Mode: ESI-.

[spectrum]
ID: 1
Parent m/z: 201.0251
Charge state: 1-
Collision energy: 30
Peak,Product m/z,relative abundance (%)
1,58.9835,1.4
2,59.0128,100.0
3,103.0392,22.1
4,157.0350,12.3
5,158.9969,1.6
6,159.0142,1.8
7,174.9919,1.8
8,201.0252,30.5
Candidate ion formulas, none certain: C5H5N4O5- (score 0.30, explains 84%). Losses from the precursor: CO2 to 157.0350. tR 7.6 min.

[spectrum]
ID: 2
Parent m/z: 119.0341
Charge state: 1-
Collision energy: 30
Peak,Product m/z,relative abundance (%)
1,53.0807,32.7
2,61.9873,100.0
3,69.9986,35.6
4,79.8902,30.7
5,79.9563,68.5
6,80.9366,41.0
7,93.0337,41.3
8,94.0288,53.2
Tentative composition C4H7O4-. A better scan would help confirm this. Some main peaks are unassigned, so the spectrum may be mixed. tR 7.6 min.

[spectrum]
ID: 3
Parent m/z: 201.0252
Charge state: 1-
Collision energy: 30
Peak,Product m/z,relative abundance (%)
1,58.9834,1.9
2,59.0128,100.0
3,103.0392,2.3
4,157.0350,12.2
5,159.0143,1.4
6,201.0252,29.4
Candidate ion formulas, none certain: C5H5N4O5- (score 0.16, explains 92%). Losses from the precursor: CO2 to 157.0350. tR 7.5 min.

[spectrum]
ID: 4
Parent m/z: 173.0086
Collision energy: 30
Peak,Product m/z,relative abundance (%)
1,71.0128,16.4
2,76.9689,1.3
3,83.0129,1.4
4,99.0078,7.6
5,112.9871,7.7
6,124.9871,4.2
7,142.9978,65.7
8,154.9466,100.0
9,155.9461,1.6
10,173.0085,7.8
Composition C6H5O6-; not identified further. Some main peaks are unassigned, so the spectrum may be mixed. tR 7.6 min.

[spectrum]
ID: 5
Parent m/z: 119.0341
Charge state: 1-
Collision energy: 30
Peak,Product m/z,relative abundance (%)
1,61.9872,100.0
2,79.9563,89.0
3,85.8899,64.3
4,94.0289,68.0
Tentative composition C4H7O4-. A better scan would help confirm this. Some main peaks are unassigned, so the spectrum may be mixed. tR 7.6 min.

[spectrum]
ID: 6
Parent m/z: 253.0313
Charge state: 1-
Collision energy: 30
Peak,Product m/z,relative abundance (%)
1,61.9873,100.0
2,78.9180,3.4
Reads as inorganic or metal-containing ion. A better scan would help confirm this. Confidence 0.78. tR 7.5 min.

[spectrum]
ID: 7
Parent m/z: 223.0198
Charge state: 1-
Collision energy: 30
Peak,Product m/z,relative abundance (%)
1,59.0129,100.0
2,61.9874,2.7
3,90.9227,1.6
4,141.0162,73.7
Likely salt cluster ion: C6H9O6Na2-. Confidence 0.97. tR 7.6 min.

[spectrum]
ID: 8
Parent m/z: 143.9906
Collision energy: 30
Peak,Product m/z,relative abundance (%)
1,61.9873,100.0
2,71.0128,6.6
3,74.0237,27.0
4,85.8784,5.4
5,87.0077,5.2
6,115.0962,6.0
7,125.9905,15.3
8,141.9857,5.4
Unknown. tR 7.6 min.

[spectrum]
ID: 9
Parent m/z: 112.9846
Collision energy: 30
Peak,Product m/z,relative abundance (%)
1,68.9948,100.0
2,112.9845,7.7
Likely Trifluoroacetic acid, O=C(O)C(F)(F)F (C2HF3O2, [M-H]-). Class: Carboxylic acids and derivatives. A better scan would help confirm this. Confidence 0.77. tR 7.6 min.
Structure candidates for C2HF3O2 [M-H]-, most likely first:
Trifluoroacetic acid, O=C(O)C(F)(F)F, p=77%
not listed, p=23%
Fragment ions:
68.9948 = CF3- loss of CO2
112.9845 = C2F3O2- (precursor)

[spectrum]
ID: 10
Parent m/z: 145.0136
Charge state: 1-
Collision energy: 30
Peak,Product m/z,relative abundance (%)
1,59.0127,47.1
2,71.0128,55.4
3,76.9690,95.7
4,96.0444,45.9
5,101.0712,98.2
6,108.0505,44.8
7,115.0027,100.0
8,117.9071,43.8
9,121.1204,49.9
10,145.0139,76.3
Tentative composition C5H5O5-. The spectrum may be mixed. tR 7.6 min.

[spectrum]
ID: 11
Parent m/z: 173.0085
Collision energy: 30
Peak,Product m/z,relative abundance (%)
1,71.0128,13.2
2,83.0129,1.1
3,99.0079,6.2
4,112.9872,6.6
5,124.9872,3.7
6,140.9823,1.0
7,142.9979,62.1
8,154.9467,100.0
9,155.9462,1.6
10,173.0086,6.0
Composition C6H5O6-; not identified further. Some main peaks are unassigned, so the spectrum may be mixed. tR 7.5 min.

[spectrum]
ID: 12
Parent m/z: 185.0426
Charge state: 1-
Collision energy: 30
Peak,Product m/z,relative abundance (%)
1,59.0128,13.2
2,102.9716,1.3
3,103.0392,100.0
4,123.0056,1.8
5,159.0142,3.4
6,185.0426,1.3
Unknown. tR 7.6 min.

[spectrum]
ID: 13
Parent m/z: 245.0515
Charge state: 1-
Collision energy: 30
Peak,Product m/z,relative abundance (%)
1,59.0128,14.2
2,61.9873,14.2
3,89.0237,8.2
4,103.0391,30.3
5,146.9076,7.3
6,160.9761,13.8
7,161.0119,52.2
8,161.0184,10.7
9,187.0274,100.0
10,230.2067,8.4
Not annotated. tR 7.6 min.

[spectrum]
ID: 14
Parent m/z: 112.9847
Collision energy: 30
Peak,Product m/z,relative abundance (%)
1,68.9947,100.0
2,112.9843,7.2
Likely Trifluoroacetic acid, O=C(O)C(F)(F)F (C2HF3O2, [M-H]-). Class: Carboxylic acids and derivatives. A better scan would help confirm this. Confidence 0.77. tR 7.6 min.
Structure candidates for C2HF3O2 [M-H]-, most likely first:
Trifluoroacetic acid, O=C(O)C(F)(F)F, p=77%
not listed, p=23%
Fragment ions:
68.9947 = CF3- loss of CO2
112.9843 = C2F3O2- (precursor)

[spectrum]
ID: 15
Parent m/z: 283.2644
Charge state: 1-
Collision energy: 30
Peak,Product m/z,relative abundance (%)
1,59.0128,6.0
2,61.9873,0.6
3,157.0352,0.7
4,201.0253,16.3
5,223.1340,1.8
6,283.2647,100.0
C18H35O2-; most likely C18H36O2 as [M-H]-. No structure assigned. tR 7.5 min.

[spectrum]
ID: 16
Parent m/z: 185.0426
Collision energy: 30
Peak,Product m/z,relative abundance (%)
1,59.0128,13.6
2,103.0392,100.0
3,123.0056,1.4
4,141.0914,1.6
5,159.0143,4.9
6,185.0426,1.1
Not annotated. tR 7.5 min.

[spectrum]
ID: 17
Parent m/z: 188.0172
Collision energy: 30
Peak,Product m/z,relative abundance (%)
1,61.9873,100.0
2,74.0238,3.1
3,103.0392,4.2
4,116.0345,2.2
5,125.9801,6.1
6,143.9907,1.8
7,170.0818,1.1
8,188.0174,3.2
Reads as inorganic or metal-containing ion. A better scan would help confirm this. Confidence 0.78. tR 7.5 min.

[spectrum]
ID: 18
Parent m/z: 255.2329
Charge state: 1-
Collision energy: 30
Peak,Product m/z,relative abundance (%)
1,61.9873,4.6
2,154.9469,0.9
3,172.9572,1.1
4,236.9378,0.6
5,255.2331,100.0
Composition C16H31O2-; not identified further. tR 7.6 min.

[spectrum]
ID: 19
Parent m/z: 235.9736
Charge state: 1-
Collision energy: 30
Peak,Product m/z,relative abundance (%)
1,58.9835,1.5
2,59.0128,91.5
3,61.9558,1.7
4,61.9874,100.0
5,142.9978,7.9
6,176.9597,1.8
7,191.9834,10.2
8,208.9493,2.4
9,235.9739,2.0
Likely salt cluster ion: C4H8NO6PK-. Confidence 0.97. The spectrum may be mixed. tR 7.5 min.

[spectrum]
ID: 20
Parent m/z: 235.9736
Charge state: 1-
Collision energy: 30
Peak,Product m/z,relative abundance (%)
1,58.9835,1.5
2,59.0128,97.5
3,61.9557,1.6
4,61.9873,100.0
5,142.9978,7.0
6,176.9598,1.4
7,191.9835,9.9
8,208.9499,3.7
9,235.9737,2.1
Likely salt cluster ion: C4H8NO6PK-. Confidence 0.97. The spectrum may be mixed. tR 7.6 min.

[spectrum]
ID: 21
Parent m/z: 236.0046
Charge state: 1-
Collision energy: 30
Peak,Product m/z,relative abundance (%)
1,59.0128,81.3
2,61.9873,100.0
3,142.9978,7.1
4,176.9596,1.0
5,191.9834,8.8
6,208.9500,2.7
Candidate ion formulas, none certain: C6H6NO9- (score 0.70, explains 79%); C7H10NO4S2- (score 0.29, explains 79%). If C6H6NO9-: main product ions: 142.9978 C5H3O5-, 59.0128 C2H3O2-. tR 7.6 min.

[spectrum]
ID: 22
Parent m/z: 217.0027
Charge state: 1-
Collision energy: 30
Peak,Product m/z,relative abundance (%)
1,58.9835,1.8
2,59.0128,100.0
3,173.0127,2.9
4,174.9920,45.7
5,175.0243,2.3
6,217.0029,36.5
Candidate ion formulas, none certain: C4H11O6P2- (score 0.31, explains 87%). Losses from the precursor: C2H2O to 174.9920. tR 7.5 min.

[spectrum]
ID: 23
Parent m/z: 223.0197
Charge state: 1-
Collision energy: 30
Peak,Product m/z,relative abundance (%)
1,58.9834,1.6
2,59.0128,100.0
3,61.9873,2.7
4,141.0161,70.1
Likely salt cluster ion: C6H9O6Na2-. Confidence 0.97. tR 7.5 min.

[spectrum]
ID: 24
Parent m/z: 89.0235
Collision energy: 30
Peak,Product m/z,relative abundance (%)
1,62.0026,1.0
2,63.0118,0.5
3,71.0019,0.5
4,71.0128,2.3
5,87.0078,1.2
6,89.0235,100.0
C3H5O3-; most likely C3H6O3 as [M-H]-. No structure assigned. tR 7.6 min.

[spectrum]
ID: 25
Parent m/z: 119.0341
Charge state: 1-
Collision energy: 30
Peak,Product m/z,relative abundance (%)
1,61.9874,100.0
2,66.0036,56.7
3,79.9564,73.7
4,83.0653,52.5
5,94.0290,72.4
Tentative composition C4H7O4-. Another ion of the same compound would help confirm this. Some main peaks are unassigned, so the spectrum may be mixed. tR 7.5 min.

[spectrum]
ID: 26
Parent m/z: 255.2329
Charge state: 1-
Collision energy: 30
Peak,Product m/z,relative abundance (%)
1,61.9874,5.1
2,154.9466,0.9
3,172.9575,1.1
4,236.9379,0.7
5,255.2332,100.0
Composition C16H31O2-; not identified further. tR 7.5 min.

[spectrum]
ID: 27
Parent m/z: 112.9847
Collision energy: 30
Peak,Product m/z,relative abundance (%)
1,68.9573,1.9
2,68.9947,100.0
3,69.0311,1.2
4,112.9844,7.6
Likely Trifluoroacetic acid, O=C(O)C(F)(F)F (C2HF3O2, [M-H]-). Class: Carboxylic acids and derivatives. A better scan would help confirm this. Confidence 0.77. tR 7.5 min.
Structure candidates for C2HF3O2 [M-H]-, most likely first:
Trifluoroacetic acid, O=C(O)C(F)(F)F, p=77%
not listed, p=23%
Fragment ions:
68.9947 = CF3- loss of CO2
112.9844 = C2F3O2- (precursor)

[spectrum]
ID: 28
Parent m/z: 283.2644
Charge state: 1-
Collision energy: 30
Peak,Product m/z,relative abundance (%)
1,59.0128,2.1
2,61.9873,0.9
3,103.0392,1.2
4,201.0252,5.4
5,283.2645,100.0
Composition C18H35O2-; not identified further. tR 7.6 min.

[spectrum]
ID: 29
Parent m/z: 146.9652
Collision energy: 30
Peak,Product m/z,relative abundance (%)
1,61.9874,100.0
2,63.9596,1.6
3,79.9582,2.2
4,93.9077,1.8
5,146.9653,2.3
Reads as inorganic or metal-containing ion. Confidence 0.65. tR 7.6 min.

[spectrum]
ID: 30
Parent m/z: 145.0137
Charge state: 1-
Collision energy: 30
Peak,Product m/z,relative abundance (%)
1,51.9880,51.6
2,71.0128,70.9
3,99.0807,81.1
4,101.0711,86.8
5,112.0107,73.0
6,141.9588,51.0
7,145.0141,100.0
Composition C5H5O5-; not identified further. A better scan would help confirm this. The spectrum may be mixed. tR 7.5 min.

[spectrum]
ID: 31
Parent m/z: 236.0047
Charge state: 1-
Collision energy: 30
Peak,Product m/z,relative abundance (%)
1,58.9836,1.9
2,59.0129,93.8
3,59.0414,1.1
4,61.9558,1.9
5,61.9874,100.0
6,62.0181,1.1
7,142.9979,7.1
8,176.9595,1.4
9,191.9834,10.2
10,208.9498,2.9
Candidate ion formulas, none certain: C6H6NO9- (score 0.65, explains 67%); C7H10NO4S2- (score 0.35, explains 74%). If C6H6NO9-: assigned ions: 142.9979 C5H3O5-, 59.0129 C2H3O2-. tR 7.6 min.

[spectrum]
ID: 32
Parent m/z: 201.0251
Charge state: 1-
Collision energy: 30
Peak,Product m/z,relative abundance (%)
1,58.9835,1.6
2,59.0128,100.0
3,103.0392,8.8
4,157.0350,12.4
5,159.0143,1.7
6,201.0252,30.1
Candidate ion formulas, none certain: C5H5N4O5- (score 0.20, explains 93%). Losses from the precursor: CO2 to 157.0350. tR 7.6 min.

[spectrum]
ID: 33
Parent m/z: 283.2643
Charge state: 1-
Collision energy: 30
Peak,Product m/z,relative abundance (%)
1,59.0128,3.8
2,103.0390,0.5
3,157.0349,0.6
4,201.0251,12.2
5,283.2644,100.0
Tentative composition C18H35O2-. tR 7.6 min.

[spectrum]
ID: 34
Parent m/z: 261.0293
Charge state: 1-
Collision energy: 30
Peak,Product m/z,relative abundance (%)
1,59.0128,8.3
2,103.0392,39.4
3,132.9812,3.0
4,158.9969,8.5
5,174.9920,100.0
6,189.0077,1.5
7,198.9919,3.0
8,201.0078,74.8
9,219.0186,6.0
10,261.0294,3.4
Candidate ion formulas, none certain: C7H9N4O5S- (score 0.66, explains 97%). Top candidate: [M-H]- of C7H10N4O5S. If C7H9N4O5S-: assigned ions: 219.0186 C5H7N4O4S-, 201.0078 C5H5N4O3S-, 103.0392 C4H7O3-, 59.0128 C2H3O2-. Losses from the precursor: C2H4O2 to 201.0078. tR 7.6 min.

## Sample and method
Species: Mus musculus
Acquired on: Thermo Q Exactive HF-X Orbitrap
Genotype: hepatic Pptc7 knockout
Extract: acetonitrile/methanol/water 4/4/2
Method: HILIC negative mode
Material: Liver
Treatment: fasting 18 h
Study: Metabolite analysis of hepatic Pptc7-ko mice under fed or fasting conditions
